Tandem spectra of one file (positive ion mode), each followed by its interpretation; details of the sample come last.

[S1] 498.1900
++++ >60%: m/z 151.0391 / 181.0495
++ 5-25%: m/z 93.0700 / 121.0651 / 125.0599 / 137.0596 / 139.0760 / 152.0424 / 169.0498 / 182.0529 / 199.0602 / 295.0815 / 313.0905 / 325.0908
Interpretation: Fragments with one fitting formula: 121.0651 C8H9O+, 93.0700 C7H9+. Formula: undetermined. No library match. It comes off at 2.2 min.

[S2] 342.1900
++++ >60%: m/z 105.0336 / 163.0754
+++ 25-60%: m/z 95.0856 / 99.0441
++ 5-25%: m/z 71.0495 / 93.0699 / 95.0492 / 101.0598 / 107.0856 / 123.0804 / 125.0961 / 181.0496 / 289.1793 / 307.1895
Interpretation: Best ion formula, uncertain: C17H28NO6+. Confidence 0.61. It comes off at 2.7 min.

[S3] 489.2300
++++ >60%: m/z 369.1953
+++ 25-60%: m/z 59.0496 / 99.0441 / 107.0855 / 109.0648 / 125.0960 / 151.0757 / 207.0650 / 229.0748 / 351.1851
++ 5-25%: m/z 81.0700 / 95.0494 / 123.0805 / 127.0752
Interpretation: Fragments with one fitting formula: 107.0855 C8H11+, 81.0700 C6H9+, 59.0496 C3H7O+. Formula: undetermined. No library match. It comes off at 2.8 min.

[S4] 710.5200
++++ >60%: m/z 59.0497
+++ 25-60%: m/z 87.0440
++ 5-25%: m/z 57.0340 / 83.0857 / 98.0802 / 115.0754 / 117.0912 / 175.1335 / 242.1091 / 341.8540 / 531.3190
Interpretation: Ranked ion formulas (unconfirmed): C40H72NO9+ (score 0.77, explains 82%). If right, neutral C40H71NO9, [M+H]+. If C40H72NO9+: fragment formulas: 115.0754 C6H11O2+, 87.0440 C4H7O2+, 59.0497 C3H7O+, 57.0340 C3H5O+. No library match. It comes off at 6.4 min.

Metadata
Species: Homo sapiens
Mass spectrometer: Q Exactive
Extract: ethanol-water (9:1)
Material: arm skin swab
Method: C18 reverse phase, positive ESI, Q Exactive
Time: day 2
